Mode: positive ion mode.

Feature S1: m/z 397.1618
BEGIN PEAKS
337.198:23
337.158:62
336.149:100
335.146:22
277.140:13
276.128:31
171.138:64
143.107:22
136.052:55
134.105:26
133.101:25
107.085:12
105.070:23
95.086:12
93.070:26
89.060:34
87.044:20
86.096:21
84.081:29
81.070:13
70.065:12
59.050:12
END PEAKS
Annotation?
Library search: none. Formula: undetermined. Fragments with one fitting formula: 171.138 C10H19O2+, 143.107 C8H15O2+, 107.085 C8H11+, 105.070 C8H9+, 95.086 C7H11+, 93.070 C7H9+, 89.060 C4H9O2+, 87.044 C4H7O2+, 86.096 C5H12N+, 84.081 C5H10N+, 81.070 C6H9+, 70.065 C4H8N+, 59.050 C3H7O+. Retention time: 4.9 min.

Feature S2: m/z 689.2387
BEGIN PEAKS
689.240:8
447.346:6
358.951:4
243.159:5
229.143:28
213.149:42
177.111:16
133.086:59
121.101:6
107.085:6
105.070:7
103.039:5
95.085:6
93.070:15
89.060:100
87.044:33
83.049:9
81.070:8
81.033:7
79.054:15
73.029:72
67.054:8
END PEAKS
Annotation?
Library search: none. Formula: undetermined. Fragments with one fitting formula: 121.101 C9H13+, 107.085 C8H11+, 105.070 C8H9+, 95.085 C7H11+, 93.070 C7H9+, 89.060 C4H9O2+, 87.044 C4H7O2+, 83.049 C5H7O+, 81.070 C6H9+, 81.033 C5H5O+, 79.054 C6H7+, 73.029 C3H5O2+, 67.054 C5H7+. Retention time: 4.7 min.

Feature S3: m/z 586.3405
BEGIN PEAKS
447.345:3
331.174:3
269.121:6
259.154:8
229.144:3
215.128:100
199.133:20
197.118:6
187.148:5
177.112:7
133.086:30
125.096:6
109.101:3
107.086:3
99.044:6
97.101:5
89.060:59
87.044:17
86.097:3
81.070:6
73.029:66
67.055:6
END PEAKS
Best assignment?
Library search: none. Formula candidates: C30H52NO8S+ 0.76. If C30H52NO8S+: assigned ions: 269.121 C14H21O3S+, 259.154 C13H23O5+, 215.128 C11H19O4+, 199.133 C11H19O3+, 197.118 C11H17O3+, 187.148 C14H19+, 125.096 C8H13O+, 99.044 C5H7O2+, 97.101 C7H13+, 87.044 C4H7O2+, 81.070 C6H9+, 73.029 C3H5O2+, 67.055 C5H7+. Retention time: 4.4 min.

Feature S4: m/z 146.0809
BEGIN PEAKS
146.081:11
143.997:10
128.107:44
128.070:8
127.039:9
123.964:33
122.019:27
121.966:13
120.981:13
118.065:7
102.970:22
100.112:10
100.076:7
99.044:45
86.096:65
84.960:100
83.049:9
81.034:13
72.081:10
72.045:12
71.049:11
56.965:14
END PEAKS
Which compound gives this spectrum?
Ion C6H12NO3+, likely [M+H]+ of C6H11NO3; structure open. Much of the strong signal is not assigned to this ion. Retention time: 3.2 min.

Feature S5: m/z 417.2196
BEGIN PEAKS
417.220:67 (precursor)
381.199:5
375.852:4
347.857:5
314.175:5
314.120:5 (C12H21NNaO7+)
313.172:69 (C13H26N2NaO5+)
277.152:13
271.162:41 (C11H24N2NaO4+)
239.134:6
235.142:4 (C11H20N2NaO2+)
210.129:4
210.073:6 (C8H13NNaO4+)
209.126:100 (C9H18N2NaO2+)
197.126:9 (C8H18N2NaO2+)
179.116:4
167.115:78 (C7H16N2NaO+)
133.086:10
127.036:21 (C4H8NaO3+)
125.105:28 (C5H14N2Na+)
89.060:18 (C4H9O2+)
73.029:6 (C3H5O2+)
END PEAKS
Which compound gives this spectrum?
Ion C17H34N2NaO8+, likely [M+Na]+ of C17H34N2O8; structure open. Another ion of the same compound would help confirm this. Estimated probability 0.85. Retention time: 0.4 min.

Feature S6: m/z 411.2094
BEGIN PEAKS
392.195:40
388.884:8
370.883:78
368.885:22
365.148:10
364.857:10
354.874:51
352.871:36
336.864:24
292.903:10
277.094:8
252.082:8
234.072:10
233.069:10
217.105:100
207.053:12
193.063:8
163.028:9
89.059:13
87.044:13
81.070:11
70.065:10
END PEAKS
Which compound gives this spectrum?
[M+H]+ of C24H30N2O2S; best candidate, uncertain: Piperacetazine, CC(=O)c1ccc2c(c1)N(CCCN1CCC(CCO)CC1)c1ccccc1S2. Retention time: 2.4 min.

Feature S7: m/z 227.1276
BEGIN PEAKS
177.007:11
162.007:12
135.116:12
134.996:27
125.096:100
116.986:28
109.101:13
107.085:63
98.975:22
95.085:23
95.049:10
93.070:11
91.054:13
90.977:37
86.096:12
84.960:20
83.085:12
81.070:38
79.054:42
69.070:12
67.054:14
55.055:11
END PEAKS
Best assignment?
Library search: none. Formula: undetermined. Neutral losses: C5H8O4 to 95.085, C6H10O4 to 81.070. Fragments with one fitting formula: 135.116 C10H15+, 125.096 C8H13O+, 109.101 C8H13+, 107.085 C8H11+, 95.085 C7H11+, 95.049 C6H7O+, 93.070 C7H9+, 91.054 C7H7+, 86.096 C5H12N+, 83.085 C6H11+, 81.070 C6H9+, 79.054 C6H7+, 69.070 C5H9+, 67.054 C5H7+, 55.055 C4H7+. Retention time: 4.7 min.

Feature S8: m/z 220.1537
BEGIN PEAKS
220.154:4 (precursor)
203.147:5
202.143:100 (C10H20NO3+)
198.001:3
193.065:5
184.133:5 (C10H18NO2+)
175.086:5
174.985:9
144.102:3
142.122:2
133.017:3
128.107:4 (C7H14NO+)
126.044:3
123.023:3
90.977:6
90.055:4 (C3H8NO2+)
86.096:13 (C5H12N+)
84.960:4
72.045:3
57.070:2
56.965:3
END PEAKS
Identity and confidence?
[M+H]+ of C10H21NO4; best candidate, uncertain: Miglustat, CCCCN1CC(O)C(O)C(O)C1CO. Estimated probability 0.57. Retention time: 0.5 min.
Structure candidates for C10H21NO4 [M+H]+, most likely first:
  Miglustat, CCCCN1CC(O)C(O)C(O)C1CO: 0.57
  2-butyl-6-(hydroxymethyl)piperidine-3,4,5-triol, CCCCC1NC(CO)C(O)C(O)C1O: 0.12
  2-(hydroxymethyl)-5-(1-hydroxypentyl)pyrrolidine-3,4-diol, CCCCC(O)C1NC(CO)C(O)C1O: 0.09
  something else: 0.22

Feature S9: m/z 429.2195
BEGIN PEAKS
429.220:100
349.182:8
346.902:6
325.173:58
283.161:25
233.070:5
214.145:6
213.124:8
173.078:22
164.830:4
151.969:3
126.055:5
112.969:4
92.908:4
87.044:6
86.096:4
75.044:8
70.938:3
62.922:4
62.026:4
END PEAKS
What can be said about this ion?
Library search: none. Formula: undetermined. Neutral losses: C6H10O4 to 283.161. Fragments with one fitting formula: 126.055 C6H8NO2+, 87.044 C4H7O2+, 86.096 C5H12N+, 75.044 C3H7O2+. Retention time: 0.6 min.

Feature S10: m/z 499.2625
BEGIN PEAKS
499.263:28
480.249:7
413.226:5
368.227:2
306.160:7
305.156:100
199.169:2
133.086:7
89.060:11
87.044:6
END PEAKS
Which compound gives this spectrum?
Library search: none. Formula candidates: C28H39N2O4S+ 0.18. Fragments with one fitting formula: 89.060 C4H9O2+, 87.044 C4H7O2+. Retention time: 2.7 min.

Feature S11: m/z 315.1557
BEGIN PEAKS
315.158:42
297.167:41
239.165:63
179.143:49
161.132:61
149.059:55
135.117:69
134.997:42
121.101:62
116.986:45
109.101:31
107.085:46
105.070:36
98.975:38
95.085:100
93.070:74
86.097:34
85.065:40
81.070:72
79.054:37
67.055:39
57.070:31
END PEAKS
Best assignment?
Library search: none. Formula: undetermined. Fragments with one fitting formula: 161.132 C12H17+, 135.117 C10H15+, 121.101 C9H13+, 109.101 C8H13+, 107.085 C8H11+, 105.070 C8H9+, 95.085 C7H11+, 93.070 C7H9+, 86.097 C5H12N+, 85.065 C5H9O+, 81.070 C6H9+, 79.054 C6H7+, 67.055 C5H7+, 57.070 C4H9+. Retention time: 5.0 min.

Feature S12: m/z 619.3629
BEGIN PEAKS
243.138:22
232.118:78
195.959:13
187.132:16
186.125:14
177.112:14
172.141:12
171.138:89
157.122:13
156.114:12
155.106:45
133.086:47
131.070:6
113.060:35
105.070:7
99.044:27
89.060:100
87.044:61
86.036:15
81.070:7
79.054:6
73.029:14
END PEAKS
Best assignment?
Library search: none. Formula: undetermined. Fragments with one fitting formula: 171.138 C10H19O2+, 155.106 C9H15O2+, 131.070 C6H11O3+, 113.060 C6H9O2+, 105.070 C8H9+, 99.044 C5H7O2+, 89.060 C4H9O2+, 87.044 C4H7O2+, 81.070 C6H9+, 79.054 C6H7+, 73.029 C3H5O2+. Retention time: 5.0 min.

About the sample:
Sample origin: Homo sapiens
MS platform: Q Exactive
Study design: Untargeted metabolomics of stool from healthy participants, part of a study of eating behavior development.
Clinical group: healthy
Material: stool
Extract: ethanol-water (9:1)
Method: C18 RP-UHPLC, Q Exactive, positive mode
Dataset: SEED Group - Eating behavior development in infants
Keywords: Metabolomics
Repository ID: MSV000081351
